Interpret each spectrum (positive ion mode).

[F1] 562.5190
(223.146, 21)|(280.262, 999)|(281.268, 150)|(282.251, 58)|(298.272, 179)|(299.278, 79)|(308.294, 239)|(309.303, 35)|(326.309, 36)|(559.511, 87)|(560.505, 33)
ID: Candidate ion formulas, none certain: C36H68NO3+ (score 0.70, explains 42%). If right, neutral C36H67NO3, [M+H]+. Assuming C36H68NO3+: peaks explained: 308.294 C20H38NO+, 280.262 C18H34NO+. Observed at 11.3 min.

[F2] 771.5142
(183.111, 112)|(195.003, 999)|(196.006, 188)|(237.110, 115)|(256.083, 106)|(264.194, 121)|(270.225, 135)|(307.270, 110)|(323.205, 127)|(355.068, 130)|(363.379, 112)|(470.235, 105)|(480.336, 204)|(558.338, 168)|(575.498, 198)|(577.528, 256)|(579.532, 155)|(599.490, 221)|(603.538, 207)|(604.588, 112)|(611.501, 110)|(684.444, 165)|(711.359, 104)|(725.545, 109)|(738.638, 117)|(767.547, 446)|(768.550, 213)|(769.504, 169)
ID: Ion formula probably C40H77NaO10P+. Observed at 11.2 min.

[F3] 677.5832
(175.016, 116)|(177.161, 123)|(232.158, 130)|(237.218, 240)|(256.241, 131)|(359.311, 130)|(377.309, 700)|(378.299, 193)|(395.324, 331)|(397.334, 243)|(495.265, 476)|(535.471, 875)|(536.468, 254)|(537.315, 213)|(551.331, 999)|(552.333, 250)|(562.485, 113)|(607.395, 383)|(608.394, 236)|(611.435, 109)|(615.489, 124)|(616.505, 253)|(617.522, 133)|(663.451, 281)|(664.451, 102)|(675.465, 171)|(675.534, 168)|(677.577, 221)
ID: Ion formula probably C46H77O3+. This scan alone may not settle the call. Much of the strong signal is not assigned to this ion. Observed at 11.6 min.

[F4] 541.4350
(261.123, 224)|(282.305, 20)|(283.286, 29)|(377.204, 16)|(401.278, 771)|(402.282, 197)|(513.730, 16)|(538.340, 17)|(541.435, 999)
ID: Ion formula probably C30H63NaO4P+. This scan alone may not settle the call. Observed at 11.2 min.
Annotated peaks: 261.123: C10H23NaO4P+ | 401.278: C20H43NaO4P+ loss of C10H20 | 541.435: C30H63NaO4P+ (precursor)

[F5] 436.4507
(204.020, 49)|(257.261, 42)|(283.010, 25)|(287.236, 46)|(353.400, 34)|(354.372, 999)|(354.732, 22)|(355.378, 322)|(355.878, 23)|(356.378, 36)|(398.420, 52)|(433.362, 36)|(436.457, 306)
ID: Ion formula C29H58NO+; adduct and structure open. This scan alone may not settle the call. Observed at 11.2 min.
Annotated peaks: 354.372: C23H48NO+ loss of C6H10

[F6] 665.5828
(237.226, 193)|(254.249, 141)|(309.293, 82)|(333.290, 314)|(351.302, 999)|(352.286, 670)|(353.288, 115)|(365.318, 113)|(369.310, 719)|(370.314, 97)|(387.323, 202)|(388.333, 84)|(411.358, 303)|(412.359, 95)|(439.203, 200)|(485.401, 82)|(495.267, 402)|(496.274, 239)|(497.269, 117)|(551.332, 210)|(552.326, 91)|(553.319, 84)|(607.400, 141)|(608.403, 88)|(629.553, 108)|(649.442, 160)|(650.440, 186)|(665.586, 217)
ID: Ion formula probably C40H77N2O5+. This scan alone may not settle the call. Observed at 11.6 min.
Annotated peaks: 254.249: C16H32NO+ | 333.290: C21H37N2O+ | 351.302: C21H39N2O2+ | 352.286: C21H38NO3+ | 365.318: C22H41N2O2+ | 369.310: C21H41N2O3+ | 387.323: C21H43N2O4+ | 411.358: C24H47N2O3+ | 665.586: C40H77N2O5+ (precursor)

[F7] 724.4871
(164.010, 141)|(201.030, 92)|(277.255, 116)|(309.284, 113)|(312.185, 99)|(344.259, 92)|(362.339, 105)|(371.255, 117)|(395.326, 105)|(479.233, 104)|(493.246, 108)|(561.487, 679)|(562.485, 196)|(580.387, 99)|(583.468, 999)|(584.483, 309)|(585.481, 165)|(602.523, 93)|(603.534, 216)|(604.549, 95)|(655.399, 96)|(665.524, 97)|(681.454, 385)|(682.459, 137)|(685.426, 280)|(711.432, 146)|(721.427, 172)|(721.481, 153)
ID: Ion C38H72NNaO8P+, likely [M+Na]+ of C38H72NO8P; structure open. Observed at 11.6 min.
Annotated peaks: 344.259: C22H34NO2+ | 362.339: C22H45NNaO+ | 583.468: C36H64NaO4+ loss of C2H8NO4P | 603.534: C37H72NaO4+ loss of CNO4P

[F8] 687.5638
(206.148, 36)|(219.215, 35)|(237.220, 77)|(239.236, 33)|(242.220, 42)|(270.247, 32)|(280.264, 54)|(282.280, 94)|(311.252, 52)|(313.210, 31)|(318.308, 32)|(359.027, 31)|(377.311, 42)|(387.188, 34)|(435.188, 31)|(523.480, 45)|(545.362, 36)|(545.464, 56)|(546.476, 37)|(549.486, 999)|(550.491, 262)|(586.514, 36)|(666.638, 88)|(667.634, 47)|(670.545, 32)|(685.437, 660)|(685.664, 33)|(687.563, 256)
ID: Ion formula probably C40H76N2NaO5+. Another ion of the same compound would help confirm this. Observed at 11.6 min.
Annotated peaks: 237.220: C16H29O+ | 280.264: C18H34NO+ | 282.280: C18H36NO+ | 523.480: C30H64N2NaO3+ loss of C10H12O2 | 545.464: C32H62N2NaO3+ loss of C8H14O2 | 687.563: C40H76N2NaO5+ (precursor)

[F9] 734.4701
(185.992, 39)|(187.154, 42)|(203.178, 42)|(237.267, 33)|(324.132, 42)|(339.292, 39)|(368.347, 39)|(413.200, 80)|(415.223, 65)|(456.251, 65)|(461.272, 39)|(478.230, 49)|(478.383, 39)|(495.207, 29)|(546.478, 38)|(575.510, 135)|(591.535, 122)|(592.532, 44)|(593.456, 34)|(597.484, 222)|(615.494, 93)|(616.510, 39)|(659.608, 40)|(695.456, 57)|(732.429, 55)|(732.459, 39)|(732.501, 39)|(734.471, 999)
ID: Ion formula probably C39H70NNaO8P+. Another ion of the same compound would help confirm this. Observed at 11.6 min.

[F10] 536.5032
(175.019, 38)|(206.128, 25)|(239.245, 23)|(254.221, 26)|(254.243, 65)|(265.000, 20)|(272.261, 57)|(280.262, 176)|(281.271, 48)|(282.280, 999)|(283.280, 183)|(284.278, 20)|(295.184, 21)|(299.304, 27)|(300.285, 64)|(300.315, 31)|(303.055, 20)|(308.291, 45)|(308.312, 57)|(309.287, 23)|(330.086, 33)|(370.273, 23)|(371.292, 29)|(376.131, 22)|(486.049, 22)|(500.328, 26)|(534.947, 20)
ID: Ion formula probably C34H66NO3+. Observed at 11.2 min.
Annotated peaks: 282.280: C18H36NO+

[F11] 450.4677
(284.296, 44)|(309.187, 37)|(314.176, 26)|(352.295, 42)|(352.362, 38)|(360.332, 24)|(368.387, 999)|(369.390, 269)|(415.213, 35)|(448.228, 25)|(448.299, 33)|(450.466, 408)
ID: Ion C30H60NO+, likely [M+H]+ of C30H59NO; structure open. This scan alone may not settle the call. Observed at 11.5 min.
Annotated peaks: 368.387: C24H50NO+ loss of C6H10 | 450.466: C30H60NO+ (precursor)

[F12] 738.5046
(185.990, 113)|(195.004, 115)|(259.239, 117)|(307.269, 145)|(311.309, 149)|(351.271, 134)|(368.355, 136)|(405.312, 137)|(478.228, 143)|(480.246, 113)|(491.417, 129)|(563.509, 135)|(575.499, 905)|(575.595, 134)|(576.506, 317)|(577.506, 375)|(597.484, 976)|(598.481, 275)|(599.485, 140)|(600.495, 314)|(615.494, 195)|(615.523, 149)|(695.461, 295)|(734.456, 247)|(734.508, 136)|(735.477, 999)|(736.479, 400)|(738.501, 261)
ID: Ion formula probably C39H74NNaO8P+. Observed at 11.5 min.
Annotated peaks: 195.004: C3H9NaO6P+ | 480.246: C23H40NNaO6P+ | 575.499: C35H68NaO4+ loss of C4H6NO4P | 597.484: C37H66NaO4+ loss of C2H8NO4P | 615.494: C37H68NaO5+ loss of C2H6NO3P | 695.461: C37H69NaO8P+ loss of C2H5N | 738.501: C39H74NNaO8P+ (precursor)

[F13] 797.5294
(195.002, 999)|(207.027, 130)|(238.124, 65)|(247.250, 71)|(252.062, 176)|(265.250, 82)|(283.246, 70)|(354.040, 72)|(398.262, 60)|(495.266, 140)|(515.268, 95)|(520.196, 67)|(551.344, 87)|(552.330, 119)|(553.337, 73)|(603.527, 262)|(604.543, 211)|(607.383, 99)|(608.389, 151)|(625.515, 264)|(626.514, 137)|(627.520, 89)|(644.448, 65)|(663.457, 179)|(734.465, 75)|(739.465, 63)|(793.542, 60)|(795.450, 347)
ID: Ion C42H79NaO10P+, likely [M+Na]+ of C42H79O10P; structure open. Likely class: Glycerophospholipids. Observed at 11.4 min.
Annotated peaks: 195.002: C3H9NaO6P+ | 252.062: C12H12O6+• | 265.250: C16H34NaO+ | 551.344: C29H53NaO6P+ | 604.543: C39H72O4+• | 627.520: C37H71O7+ loss of C5H8NaO3P

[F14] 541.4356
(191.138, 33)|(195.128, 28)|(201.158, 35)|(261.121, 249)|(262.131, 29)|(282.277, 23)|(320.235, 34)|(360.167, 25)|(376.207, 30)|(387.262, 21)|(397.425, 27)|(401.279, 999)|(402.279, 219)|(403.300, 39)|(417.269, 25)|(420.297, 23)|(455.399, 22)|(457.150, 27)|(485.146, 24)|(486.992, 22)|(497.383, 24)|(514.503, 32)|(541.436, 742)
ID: Ion formula probably C30H63NaO4P+. This scan alone may not settle the call. Observed at 11.1 min.
Annotated peaks: 401.279: C20H43NaO4P+ loss of C10H20 | 541.436: C30H63NaO4P+ (precursor)

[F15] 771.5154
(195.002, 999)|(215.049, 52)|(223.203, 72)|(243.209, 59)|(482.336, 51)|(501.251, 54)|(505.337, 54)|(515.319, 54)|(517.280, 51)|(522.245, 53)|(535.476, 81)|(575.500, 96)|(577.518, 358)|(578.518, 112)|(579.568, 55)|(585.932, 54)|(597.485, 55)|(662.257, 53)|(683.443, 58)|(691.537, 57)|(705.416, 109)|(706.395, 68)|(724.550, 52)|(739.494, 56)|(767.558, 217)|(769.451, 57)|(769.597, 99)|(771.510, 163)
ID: Ion formula probably C40H77NaO10P+. Observed at 11.2 min.
Annotated peaks: 195.002: C3H9NaO6P+ | 223.203: C13H28NaO+ | 243.209: C18H27+ | 575.500: C35H68NaO4+ loss of C5H9O6P | 579.568: C38H75O3+ loss of C2H2NaO7P | 771.510: C40H77NaO10P+ (precursor)

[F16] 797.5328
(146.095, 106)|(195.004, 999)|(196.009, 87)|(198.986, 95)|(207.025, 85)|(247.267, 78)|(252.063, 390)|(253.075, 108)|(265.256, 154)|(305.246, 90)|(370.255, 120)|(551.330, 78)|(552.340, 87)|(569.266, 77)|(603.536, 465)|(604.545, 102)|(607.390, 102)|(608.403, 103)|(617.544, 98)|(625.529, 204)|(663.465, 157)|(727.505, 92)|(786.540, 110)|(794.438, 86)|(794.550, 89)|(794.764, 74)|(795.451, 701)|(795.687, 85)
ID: Ion C42H79NaO10P+, likely [M+Na]+ of C42H79O10P; structure open. This scan alone may not settle the call. Observed at 11.5 min.
Annotated peaks: 252.063: C12H12O6+• | 551.330: C25H53NaO9P+ | 603.536: C39H71O4+ loss of C3H8NaO6P | 604.545: C39H72O4+•

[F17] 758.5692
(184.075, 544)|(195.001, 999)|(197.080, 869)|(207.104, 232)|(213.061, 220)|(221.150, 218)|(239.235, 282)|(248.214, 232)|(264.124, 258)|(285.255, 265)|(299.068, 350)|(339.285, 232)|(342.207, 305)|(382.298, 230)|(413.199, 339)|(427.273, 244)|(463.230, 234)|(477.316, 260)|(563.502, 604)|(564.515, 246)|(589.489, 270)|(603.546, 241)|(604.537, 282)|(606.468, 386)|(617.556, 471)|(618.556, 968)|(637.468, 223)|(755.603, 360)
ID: Ion formula probably C42H81NO8P+. Observed at 11.6 min.

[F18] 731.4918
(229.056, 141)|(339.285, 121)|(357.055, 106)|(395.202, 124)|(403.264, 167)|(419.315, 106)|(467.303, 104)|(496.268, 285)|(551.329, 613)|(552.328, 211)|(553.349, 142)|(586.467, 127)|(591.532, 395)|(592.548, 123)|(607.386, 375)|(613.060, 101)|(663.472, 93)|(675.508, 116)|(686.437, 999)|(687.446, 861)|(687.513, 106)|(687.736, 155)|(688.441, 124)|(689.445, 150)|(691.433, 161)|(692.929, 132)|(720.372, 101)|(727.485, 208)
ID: Mass differences fit C3H6 to 689.445, C2H7N to 686.437. Observed at 11.4 min.

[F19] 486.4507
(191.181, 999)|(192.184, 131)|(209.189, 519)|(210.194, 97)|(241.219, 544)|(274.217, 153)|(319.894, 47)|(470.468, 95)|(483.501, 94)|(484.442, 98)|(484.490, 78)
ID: Ion formula C29H60NO4+; adduct and structure open. Observed at 11.3 min.

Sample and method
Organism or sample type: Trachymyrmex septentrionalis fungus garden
Acquired on: maXis
Study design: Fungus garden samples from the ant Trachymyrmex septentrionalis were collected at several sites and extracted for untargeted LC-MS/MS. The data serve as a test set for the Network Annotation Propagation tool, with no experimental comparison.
Sample: material: fungus garden; extract: dichloromethane/methanol; method: C18 reversed phase, ESI, maXis Q-TOF
Title: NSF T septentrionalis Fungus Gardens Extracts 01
